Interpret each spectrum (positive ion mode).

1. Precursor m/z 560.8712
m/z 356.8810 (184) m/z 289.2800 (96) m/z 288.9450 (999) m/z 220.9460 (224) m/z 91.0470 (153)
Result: Reads as inorganic or metal-containing ion. Observed at 5.2 min.

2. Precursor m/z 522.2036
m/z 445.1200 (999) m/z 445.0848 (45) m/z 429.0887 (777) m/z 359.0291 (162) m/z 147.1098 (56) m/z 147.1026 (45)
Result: Reads as siloxane background ion. Observed at 5.2 min.

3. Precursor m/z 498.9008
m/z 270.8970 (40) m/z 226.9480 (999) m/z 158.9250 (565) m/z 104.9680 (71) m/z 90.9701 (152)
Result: Reads as inorganic or metal-containing ion. Observed at 5.3 min.

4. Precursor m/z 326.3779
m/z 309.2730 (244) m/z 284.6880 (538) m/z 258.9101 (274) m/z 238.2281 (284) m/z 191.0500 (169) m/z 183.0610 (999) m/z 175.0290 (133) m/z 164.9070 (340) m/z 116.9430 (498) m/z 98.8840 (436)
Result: Ion formula probably C22H48N+. Observed at 5.3 min.

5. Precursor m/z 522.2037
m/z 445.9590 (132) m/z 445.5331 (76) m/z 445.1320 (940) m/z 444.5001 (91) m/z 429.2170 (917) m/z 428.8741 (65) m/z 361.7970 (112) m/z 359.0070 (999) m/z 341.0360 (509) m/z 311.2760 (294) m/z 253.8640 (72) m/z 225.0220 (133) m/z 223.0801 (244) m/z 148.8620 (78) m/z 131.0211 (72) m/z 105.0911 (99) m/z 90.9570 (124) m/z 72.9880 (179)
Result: Reads as siloxane background ion. This scan alone may not settle the call. Observed at 5.3 min.

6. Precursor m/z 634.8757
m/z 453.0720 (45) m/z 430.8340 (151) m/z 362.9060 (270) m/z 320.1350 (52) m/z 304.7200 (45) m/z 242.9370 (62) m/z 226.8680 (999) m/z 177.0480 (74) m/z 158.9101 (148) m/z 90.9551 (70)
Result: Reads as inorganic or metal-containing ion. Observed at 5.3 min.

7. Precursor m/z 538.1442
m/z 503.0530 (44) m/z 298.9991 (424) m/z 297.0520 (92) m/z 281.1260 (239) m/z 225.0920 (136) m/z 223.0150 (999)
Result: Reads as siloxane background ion. This scan alone may not settle the call. Observed at 5.4 min.

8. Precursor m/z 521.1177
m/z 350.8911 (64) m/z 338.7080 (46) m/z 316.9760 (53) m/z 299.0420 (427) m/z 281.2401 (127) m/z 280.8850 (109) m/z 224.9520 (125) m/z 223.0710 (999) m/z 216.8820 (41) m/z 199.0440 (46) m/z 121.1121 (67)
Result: Reads as siloxane background ion. This scan alone may not settle the call. Observed at 5.4 min.

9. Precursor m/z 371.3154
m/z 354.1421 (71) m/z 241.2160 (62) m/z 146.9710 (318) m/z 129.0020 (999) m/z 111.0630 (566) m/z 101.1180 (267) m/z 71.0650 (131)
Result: Ion formula C22H43O4+; adduct and structure open. This scan alone may not settle the call. Some main peaks are unassigned, so the spectrum may be mixed. Observed at 5.5 min.

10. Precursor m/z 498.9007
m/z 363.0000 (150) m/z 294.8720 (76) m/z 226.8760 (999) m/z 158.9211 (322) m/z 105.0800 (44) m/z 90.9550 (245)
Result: Reads as inorganic or metal-containing ion. Observed at 5.5 min.

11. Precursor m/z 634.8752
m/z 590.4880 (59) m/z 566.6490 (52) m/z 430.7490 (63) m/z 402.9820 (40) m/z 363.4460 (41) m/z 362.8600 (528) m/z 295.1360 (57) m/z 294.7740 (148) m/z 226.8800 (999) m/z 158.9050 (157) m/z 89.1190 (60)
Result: Reads as inorganic or metal-containing ion. Observed at 5.5 min.

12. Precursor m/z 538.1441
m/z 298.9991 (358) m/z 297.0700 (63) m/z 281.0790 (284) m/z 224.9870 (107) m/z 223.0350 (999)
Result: Reads as siloxane background ion. This scan alone may not settle the call. Observed at 5.5 min.

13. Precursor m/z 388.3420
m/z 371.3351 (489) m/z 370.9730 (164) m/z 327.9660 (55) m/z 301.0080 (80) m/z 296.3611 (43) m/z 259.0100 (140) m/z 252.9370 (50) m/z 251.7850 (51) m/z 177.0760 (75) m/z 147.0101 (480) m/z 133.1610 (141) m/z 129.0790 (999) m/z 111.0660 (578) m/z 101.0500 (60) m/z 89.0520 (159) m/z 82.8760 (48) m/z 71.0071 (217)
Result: Ion formula C22H46NO4+; adduct and structure open. This ion alone may not settle the call. Some main peaks are unassigned, so the spectrum may be mixed. Observed at 5.5 min.

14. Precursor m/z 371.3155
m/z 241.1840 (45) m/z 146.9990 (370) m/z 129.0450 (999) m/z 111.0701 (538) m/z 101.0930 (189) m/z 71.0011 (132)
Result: Ion formula C22H43O4+; adduct and structure open. This scan alone may not settle the call. Some main peaks are unassigned, so the spectrum may be mixed. Observed at 5.5 min.

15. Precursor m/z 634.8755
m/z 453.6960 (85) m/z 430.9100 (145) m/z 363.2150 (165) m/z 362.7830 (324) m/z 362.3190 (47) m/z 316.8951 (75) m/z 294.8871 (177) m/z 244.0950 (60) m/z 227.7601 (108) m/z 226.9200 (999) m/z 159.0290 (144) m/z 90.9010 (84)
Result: Reads as inorganic or metal-containing ion. Observed at 5.5 min.

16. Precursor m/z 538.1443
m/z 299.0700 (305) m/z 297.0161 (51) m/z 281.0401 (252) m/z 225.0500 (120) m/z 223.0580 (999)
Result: Reads as siloxane background ion. This scan alone may not settle the call. Observed at 5.6 min.

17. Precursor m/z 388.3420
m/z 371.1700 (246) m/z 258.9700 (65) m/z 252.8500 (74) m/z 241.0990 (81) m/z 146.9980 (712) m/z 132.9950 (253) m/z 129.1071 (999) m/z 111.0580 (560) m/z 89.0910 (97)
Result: Ion formula C22H46NO4+; adduct and structure open. This ion alone may not settle the call. Some main peaks are unassigned, so the spectrum may be mixed. Observed at 5.6 min.

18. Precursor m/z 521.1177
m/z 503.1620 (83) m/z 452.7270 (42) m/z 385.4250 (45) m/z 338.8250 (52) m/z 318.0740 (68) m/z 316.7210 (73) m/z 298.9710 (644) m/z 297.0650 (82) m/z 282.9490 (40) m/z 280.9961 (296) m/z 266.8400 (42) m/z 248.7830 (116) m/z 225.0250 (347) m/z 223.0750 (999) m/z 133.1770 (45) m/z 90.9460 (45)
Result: Reads as siloxane background ion. This scan alone may not settle the call. Observed at 5.6 min.

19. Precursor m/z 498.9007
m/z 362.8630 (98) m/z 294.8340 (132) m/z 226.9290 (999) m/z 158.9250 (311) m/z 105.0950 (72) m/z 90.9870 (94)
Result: Reads as inorganic or metal-containing ion. Observed at 5.6 min.

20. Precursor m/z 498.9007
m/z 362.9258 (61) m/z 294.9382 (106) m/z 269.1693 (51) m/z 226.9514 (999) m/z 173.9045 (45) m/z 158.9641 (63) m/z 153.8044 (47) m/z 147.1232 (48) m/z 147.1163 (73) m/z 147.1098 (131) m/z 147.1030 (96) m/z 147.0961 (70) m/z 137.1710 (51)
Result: Reads as inorganic or metal-containing ion. Observed at 5.6 min.

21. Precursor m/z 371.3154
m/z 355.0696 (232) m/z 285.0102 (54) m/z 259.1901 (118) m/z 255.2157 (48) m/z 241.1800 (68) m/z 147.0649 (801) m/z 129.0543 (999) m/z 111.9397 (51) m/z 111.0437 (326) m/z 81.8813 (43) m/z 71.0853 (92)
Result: C22H43O4+; most likely C22H42O4 as [M+H]+. No structure assigned. Likely class: Fatty Acyls. Observed at 5.6 min.
Peaks:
259.1901 C14H27O4+
241.1800 C14H25O3+
147.0649 C6H11O4+
129.0543 C6H9O3+
111.0437 C6H7O2+
71.0853 C5H11+
Structure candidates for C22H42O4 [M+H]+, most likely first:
30% Di(2-ethylhexyl) adipate, CCCCC(CC)COC(=O)CCCCC(=O)OCC(CC)CCCC
7% Dioctyl adipate, CCCCCCCCOC(=O)CCCCC(=O)OCCCCCCCC
63% none of these

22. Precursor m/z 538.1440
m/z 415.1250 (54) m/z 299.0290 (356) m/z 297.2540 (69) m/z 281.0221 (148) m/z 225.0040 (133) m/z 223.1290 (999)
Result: Reads as siloxane background ion. This scan alone may not settle the call. Observed at 5.6 min.

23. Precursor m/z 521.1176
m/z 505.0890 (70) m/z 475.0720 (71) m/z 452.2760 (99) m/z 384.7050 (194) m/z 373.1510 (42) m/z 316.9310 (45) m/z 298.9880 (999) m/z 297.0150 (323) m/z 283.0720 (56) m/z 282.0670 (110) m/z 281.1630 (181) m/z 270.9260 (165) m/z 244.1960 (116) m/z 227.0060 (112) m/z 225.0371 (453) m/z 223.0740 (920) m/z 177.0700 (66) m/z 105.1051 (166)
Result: Reads as siloxane background ion. This scan alone may not settle the call. Observed at 5.6 min.

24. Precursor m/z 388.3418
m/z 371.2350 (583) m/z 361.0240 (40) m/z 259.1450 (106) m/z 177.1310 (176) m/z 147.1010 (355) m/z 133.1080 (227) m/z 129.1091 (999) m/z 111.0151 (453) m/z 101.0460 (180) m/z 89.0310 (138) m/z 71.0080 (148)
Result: Ion formula C22H46NO4+; adduct and structure open. This ion alone may not settle the call. Some main peaks are unassigned, so the spectrum may be mixed. Observed at 5.6 min.

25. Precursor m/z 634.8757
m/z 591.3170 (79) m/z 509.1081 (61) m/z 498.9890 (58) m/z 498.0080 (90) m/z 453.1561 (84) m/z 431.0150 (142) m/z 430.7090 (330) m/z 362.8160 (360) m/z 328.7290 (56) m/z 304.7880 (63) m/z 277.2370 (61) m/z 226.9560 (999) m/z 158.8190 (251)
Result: Reads as inorganic or metal-containing ion. Observed at 5.7 min.

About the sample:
Species: Komagataella phaffii
Mass spectrometer: Orbitrap ID-X
Preparation in this study: Reverse phase Acquity HSS T3 column (2.1x150 mm, 1.8 um), ACN/water and IPA/ACN with ammonium formate and formic acid, 23 min gradient; Orbitrap ID-X, positive mode, MSn with ion trap MS3.
Sample metadata: material: yeast cells; method: reverse phase, positive mode, MSn (MS3) on Orbitrap ID-X
Title: Komagataella phaffii lipids RP IDX
Accession: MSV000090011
